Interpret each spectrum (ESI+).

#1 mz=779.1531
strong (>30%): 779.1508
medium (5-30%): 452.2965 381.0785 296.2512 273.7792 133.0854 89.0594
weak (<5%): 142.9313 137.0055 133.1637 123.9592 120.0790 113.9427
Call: Small ions: 89.0594 C4H9O2+. Commonly read as 89.0594 (polyethylene glycol unit), though other structures fit. No formula scored well. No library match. RT = 13.4 min

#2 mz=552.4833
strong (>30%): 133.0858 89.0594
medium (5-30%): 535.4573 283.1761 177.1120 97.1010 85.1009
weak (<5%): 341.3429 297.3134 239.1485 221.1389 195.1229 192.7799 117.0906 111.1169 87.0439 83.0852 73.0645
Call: Tentatively CCCCCCCCCCCCCCCCCCOCCOCCOCCOCCOCCOCCO or a related isomer (C30H62O7, [M+NH4]+). (p = 0.65). RT = 13.0 min.
Candidates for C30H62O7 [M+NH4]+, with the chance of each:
- CCCCCCCCCCCCCCCCCCOCCOCCOCCOCCOCCOCCO, p=0.65
- something else, p=0.35
Assigned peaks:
- 83.0852 C6H11+
- 85.1009 C6H13+
- 97.1010 C7H13+
- 535.4573 C30H63O7+ loss of NH3

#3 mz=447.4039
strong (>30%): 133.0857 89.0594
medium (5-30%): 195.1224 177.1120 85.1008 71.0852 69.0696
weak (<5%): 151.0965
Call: Tentatively 2-[2-[2-(2-octadecoxyethoxy)ethoxy]ethoxy]ethanol, CCCCCCCCCCCCCCCCCCOCCOCCOCCOCCO or a related isomer (C26H54O5, [M+H]+). (p = 0.52). RT = 13.0 min.
Candidates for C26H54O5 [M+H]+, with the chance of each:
- 2-[2-[2-(2-octadecoxyethoxy)ethoxy]ethoxy]ethanol, CCCCCCCCCCCCCCCCCCOCCOCCOCCOCCO, p=0.52
- something else, p=0.48
Assigned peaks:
- 69.0696 C5H9+
- 71.0852 C5H11+
- 85.1008 C6H13+
- 151.0965 C6H15O4+
- 195.1224 C8H19O5+

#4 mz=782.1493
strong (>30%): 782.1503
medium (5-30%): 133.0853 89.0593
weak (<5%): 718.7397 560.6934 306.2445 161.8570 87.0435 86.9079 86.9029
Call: Small ions: 89.0593 C4H9O2+, 87.0435 C4H7O2+. Commonly read as 89.0593 (polyethylene glycol unit), though other structures fit. No formula scored well. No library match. RT = 13.5 min

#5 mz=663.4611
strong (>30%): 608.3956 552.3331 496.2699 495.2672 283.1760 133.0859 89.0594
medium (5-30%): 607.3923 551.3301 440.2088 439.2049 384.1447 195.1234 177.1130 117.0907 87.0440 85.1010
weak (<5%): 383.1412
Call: Small ions: 117.0907 C6H13O2+, 89.0594 C4H9O2+, 87.0440 C4H7O2+, 85.1010 C6H13+. Commonly read as 89.0594 (polyethylene glycol unit), though other structures fit. No formula scored well. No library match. RT = 13.7 min

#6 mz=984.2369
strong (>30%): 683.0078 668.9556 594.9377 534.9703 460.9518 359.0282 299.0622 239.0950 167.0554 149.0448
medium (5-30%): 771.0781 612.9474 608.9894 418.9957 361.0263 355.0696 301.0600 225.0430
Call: Reads as siloxane background ion. (p = 0.95). RT = 11.9 min

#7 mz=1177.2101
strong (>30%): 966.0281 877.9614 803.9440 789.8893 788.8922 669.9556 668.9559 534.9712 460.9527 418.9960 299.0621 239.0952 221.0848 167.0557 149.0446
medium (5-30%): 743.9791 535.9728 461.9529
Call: Small ions: 167.0557 C6H7N4O2+, 149.0446 C5H9O5+. No formula scored well. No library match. RT = 12.0 min

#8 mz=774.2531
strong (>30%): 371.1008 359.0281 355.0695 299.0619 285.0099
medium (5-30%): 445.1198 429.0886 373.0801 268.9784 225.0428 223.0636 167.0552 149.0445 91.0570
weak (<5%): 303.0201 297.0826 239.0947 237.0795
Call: Reads as siloxane background ion. (p = 0.95). RT = 12.8 min

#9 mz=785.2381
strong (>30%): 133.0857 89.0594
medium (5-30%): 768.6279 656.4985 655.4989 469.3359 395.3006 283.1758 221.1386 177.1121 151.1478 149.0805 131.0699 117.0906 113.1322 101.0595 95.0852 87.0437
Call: Small ions: 151.1478 C11H19+, 149.0805 C6H13O4+, 131.0699 C6H11O3+, 117.0906 C6H13O2+, 113.1322 C8H17+, 101.0595 C5H9O2+, 95.0852 C7H11+, 89.0594 C4H9O2+, 87.0437 C4H7O2+. Commonly read as 89.0594 (polyethylene glycol unit), though other structures fit. No formula scored well. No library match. RT = 13.8 min

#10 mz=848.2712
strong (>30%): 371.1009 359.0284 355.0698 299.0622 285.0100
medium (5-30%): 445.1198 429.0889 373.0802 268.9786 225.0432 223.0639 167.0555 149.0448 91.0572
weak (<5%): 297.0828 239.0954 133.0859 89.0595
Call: Reads as siloxane background ion. (p = 0.95). RT = 12.9 min

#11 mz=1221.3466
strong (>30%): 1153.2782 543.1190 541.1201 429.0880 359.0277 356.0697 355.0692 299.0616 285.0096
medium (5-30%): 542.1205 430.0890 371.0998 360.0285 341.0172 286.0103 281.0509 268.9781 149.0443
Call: Mass differences fit C5H8 to 1153.2782. Small ions: 149.0443 C5H9O5+. No formula scored well. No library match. RT = 12.6 min

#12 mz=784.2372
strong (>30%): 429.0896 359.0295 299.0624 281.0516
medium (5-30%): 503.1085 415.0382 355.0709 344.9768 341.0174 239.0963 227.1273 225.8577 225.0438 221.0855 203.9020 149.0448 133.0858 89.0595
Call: Small ions: 89.0595 C4H9O2+. Commonly read as 89.0595 (polyethylene glycol unit), though other structures fit. No formula scored well. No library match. RT = 13.6 min

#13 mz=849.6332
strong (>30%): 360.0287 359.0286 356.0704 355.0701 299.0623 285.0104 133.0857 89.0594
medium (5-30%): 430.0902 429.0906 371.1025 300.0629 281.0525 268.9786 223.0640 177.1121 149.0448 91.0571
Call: Small ions: 89.0594 C4H9O2+. Commonly read as 89.0594 (polyethylene glycol unit), though other structures fit. No formula scored well. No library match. RT = 11.8 min

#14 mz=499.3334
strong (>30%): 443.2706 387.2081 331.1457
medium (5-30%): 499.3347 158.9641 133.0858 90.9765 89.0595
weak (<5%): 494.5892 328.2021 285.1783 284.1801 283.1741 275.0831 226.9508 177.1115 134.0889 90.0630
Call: Best ion formula, uncertain: C31H48O3P+. Class: Benzene and substituted derivatives. (p = 0.59). RT = 12.2 min.
Assigned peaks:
- 275.0831 C15H16O3P+
- 331.1457 C19H24O3P+ loss of C12H24
- 387.2081 C23H32O3P+ loss of C8H16
- 443.2706 C27H40O3P+ loss of C4H8
- 499.3347 precursor

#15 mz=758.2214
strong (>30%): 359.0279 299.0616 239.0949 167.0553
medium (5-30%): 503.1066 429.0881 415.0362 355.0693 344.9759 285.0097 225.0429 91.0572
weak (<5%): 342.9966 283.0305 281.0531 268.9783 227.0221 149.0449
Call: Reads as siloxane background ion. (p = 0.95). RT = 13.5 min

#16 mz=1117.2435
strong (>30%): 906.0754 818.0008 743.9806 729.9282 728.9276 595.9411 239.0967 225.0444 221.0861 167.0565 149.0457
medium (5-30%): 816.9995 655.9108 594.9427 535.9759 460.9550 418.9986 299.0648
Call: Small ions: 167.0565 C6H7N4O2+, 149.0457 C6H5N4O+. No formula scored well. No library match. RT = 12.0 min

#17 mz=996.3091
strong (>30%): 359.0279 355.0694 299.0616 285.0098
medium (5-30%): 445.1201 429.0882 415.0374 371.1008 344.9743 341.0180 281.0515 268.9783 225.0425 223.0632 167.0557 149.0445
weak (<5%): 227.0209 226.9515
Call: Small ions: 167.0557 C6H7N4O2+, 149.0445 C5H9O5+. No formula scored well. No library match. RT = 12.2 min

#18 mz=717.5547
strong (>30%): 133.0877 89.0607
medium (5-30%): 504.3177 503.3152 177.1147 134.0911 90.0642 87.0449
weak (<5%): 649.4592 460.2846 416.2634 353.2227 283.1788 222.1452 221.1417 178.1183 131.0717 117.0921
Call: Best ion formula, uncertain: C36H78NO12+. The selected precursor is its M+1 isotope peak. RT = 12.3 min

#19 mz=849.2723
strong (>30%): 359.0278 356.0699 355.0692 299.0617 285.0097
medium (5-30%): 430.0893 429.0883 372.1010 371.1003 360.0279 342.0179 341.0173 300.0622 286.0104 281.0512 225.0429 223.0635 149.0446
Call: Small ions: 149.0446 C5H9O5+. No formula scored well. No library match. RT = 12.8 min

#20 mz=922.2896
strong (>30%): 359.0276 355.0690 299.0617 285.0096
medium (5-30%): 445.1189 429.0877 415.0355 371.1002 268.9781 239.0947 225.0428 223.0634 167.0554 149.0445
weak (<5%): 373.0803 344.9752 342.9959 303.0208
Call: Reads as siloxane background ion. (p = 0.95). RT = 12.5 min

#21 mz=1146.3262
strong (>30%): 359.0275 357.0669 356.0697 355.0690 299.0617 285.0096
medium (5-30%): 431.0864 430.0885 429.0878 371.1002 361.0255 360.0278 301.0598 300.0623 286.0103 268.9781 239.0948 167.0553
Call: Reads as siloxane background ion. (p = 0.95). RT = 12.6 min

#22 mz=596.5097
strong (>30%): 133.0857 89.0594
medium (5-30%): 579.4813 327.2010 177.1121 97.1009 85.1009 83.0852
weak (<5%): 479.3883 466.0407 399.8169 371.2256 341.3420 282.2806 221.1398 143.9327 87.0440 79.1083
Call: Tentatively CCCCCCCCCCCCCCCCCCOCCOCCOCCOCCOCCOCCOCCO or a related isomer (C32H66O8, [M+NH4]+). Class: Organooxygen compounds. (p = 0.51). RT = 13.0 min.
Candidates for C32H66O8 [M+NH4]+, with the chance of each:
- CCCCCCCCCCCCCCCCCCOCCOCCOCCOCCOCCOCCOCCO, p=0.51
- something else, p=0.49
Assigned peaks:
- 83.0852 C6H11+
- 85.1009 C6H13+
- 87.0440 C4H7O2+
- 97.1009 C7H13+
- 327.2010 C14H31O8+
- 579.4813 C32H67O8+ loss of NH3

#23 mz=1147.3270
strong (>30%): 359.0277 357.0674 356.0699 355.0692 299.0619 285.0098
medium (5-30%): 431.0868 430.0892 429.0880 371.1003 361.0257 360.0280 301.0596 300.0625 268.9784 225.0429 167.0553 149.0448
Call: Reads as siloxane background ion. (p = 0.95). RT = 12.5 min

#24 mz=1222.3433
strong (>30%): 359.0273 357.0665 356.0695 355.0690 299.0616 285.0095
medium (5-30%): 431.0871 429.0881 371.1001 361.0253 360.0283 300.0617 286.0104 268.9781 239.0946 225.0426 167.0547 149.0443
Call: Reads as siloxane background ion. (p = 0.95). RT = 12.5 min

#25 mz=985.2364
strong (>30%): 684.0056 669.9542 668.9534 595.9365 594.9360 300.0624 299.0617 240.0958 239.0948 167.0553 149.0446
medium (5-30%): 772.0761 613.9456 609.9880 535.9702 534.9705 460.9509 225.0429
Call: Reads as siloxane background ion. (p = 0.95). RT = 11.9 min

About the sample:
Study organism: Amycolatopsis japonicum
Mass spectrometer: Orbitrap ID-X
Preparation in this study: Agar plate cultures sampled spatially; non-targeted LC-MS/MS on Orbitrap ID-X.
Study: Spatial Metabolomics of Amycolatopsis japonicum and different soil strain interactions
